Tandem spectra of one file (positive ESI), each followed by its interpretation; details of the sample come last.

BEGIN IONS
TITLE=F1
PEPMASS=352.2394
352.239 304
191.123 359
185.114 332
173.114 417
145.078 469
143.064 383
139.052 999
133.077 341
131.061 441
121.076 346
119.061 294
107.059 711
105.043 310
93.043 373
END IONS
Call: No confident match or formula. RT 0.5 min.

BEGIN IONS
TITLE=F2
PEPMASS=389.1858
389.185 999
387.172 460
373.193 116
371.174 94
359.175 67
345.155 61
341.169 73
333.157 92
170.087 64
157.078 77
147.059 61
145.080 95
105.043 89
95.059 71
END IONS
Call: Mass differences fit H2O to 371.174, CH2O to 359.175. RT 0.6 min.

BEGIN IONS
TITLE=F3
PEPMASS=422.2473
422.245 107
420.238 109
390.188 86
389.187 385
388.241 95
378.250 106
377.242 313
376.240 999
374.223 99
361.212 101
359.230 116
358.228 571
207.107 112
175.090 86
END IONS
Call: Mass differences fit CH2O2 to 376.240. RT 0.6 min.

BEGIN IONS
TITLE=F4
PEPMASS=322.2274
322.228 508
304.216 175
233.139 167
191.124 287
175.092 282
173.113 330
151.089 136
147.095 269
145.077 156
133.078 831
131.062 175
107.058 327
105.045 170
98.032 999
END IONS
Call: Mass differences fit H2O to 304.216. By mass alone: 105.045 C6H5N2+. RT 0.6 min.

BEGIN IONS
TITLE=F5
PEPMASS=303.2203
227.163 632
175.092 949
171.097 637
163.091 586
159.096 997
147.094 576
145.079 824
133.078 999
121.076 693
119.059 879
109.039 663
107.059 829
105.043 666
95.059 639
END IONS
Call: No annotation. RT 0.7 min.

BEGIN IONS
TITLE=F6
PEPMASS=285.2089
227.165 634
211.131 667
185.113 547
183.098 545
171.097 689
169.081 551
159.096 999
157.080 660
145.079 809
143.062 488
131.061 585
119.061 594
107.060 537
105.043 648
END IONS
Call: By mass alone: 119.061 C7H7N2+, 107.060 C6H7N2+. RT 0.7 min.

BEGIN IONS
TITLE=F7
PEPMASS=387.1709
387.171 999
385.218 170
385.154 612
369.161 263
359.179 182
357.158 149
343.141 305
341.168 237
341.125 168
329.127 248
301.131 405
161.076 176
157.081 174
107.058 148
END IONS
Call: Best ion formula, uncertain: C24H23N2O3+. RT 0.8 min.

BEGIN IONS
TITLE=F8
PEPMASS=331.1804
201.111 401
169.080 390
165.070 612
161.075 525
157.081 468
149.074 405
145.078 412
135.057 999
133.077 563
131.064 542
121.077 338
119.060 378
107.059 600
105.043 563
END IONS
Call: By mass alone: 119.060 C7H7N2+. RT 0.9 min.

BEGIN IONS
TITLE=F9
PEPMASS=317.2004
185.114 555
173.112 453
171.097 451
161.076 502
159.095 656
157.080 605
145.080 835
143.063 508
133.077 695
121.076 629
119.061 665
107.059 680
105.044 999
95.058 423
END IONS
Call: By mass alone: 119.061 C7H7N2+. RT 1.0 min.

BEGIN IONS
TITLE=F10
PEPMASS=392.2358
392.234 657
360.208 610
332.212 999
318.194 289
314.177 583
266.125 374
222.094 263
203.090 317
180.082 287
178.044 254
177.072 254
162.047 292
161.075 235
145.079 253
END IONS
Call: Mass differences fit CH4O to 360.208. RT 1.0 min.

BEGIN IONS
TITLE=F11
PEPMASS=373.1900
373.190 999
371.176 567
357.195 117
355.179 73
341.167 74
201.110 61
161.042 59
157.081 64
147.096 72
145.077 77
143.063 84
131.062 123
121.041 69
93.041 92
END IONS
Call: Mass differences fit H2O to 355.179. RT 1.1 min.

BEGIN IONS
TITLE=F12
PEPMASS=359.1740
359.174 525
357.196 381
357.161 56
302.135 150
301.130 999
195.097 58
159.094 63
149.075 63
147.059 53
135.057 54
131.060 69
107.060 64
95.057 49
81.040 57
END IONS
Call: Reads as metal adduct ion. RT 1.1 min.

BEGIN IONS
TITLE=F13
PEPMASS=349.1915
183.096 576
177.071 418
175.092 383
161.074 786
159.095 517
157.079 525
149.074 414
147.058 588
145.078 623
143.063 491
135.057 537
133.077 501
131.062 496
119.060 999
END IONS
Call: By mass alone: 119.060 C7H7N2+. RT 1.2 min.

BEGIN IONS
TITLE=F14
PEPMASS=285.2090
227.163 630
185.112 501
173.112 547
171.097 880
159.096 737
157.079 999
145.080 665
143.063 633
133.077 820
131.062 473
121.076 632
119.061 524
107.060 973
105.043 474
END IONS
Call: By mass alone: 119.061 C7H7N2+. RT 1.3 min.

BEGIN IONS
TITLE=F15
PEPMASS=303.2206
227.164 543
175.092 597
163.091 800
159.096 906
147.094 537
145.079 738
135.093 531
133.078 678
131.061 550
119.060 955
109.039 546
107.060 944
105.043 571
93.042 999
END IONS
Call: No confident match or formula. RT 1.3 min.

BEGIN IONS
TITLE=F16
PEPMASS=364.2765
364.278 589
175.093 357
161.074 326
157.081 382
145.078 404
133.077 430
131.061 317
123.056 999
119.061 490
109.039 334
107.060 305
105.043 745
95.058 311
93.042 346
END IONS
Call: By mass alone: 123.056 C6H7N2O+, 119.061 C7H7N2+, 109.039 C5H5N2O+, 107.060 C6H7N2+. RT 1.4 min.

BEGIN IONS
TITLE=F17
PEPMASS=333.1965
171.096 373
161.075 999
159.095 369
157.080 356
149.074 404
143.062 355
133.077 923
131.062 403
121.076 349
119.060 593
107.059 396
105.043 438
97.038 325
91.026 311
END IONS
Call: By mass alone: 119.060 C7H7N2+. RT 1.5 min.

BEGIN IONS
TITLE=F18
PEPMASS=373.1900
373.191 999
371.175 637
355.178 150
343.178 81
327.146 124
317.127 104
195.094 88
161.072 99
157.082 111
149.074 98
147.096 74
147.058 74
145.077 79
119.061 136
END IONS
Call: Mass differences fit H2O to 355.178, CH2O to 343.178, C4H8 to 317.127. RT 1.5 min.

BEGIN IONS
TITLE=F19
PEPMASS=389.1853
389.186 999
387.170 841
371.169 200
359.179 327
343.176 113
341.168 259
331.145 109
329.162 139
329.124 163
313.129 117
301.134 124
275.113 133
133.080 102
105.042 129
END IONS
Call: Best ion formula, uncertain: C24H25N2O3+. A better scan would help confirm this. RT 1.6 min.

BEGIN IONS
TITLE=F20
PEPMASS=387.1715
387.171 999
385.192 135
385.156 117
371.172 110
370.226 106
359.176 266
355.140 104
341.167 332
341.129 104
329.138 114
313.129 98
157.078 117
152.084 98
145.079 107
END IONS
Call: Mass differences fit CO to 359.176, C2H6O to 341.129. RT 1.6 min.

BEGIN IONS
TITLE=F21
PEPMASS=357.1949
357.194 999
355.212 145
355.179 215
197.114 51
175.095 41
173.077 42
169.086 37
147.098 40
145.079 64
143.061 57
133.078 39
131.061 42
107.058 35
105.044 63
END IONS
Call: By mass alone: 143.061 C9H7N2+. RT 1.6 min.

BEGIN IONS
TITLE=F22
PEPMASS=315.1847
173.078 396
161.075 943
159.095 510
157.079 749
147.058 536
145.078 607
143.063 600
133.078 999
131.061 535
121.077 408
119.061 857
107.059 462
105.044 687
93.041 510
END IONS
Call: By mass alone: 119.061 C7H7N2+. RT 1.8 min.

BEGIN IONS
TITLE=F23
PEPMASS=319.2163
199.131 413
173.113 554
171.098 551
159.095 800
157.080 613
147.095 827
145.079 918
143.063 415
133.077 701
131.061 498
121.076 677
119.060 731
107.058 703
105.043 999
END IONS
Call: By mass alone: 119.060 C7H7N2+. RT 2.0 min.

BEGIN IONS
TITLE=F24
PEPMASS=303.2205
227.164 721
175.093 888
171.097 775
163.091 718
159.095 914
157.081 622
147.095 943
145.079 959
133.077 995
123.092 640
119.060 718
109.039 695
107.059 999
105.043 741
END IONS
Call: Unknown. RT 2.0 min.

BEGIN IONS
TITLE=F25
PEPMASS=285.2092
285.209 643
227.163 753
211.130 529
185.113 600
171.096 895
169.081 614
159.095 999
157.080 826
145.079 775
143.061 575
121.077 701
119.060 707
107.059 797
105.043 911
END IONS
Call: By mass alone: 119.060 C7H7N2+. RT 2.0 min.

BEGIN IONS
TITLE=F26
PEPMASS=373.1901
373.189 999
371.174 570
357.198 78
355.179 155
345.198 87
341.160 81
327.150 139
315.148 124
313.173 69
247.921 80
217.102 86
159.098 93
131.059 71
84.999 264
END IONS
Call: Best ion formula, uncertain: C24H25N2O2+. A better scan would help confirm this. RT 2.0 min.

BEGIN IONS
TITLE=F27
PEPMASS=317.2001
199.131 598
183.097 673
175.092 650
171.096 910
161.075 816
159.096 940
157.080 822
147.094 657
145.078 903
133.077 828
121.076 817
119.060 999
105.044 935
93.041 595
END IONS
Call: By mass alone: 119.060 C7H7N2+. RT 2.0 min.

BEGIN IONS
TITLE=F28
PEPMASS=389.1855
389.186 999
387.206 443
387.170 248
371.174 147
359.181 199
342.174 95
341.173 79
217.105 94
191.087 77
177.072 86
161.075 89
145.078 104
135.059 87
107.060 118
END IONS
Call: Best ion formula, uncertain: C24H25N2O3+. A better scan would help confirm this. RT 2.1 min.

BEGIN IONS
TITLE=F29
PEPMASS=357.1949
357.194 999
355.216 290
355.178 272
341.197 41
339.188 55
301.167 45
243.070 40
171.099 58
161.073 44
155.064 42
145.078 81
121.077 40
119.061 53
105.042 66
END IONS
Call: Unassigned. RT 2.2 min.

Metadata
Organism or sample type: Sarcophyton glaucum
Mass spectrometer: maXis
Sample: latitude and longitude as deposited: 7.08 N, 134.26 E; setting: Turtle Cove; extract: dichloromethane-methanol (1:1); method: C18 reverse phase, ESI positive, maXis; strain: S. glaucum clade D; material: soft coral crude extract
Title: Sarcophyton coral samples from Palau
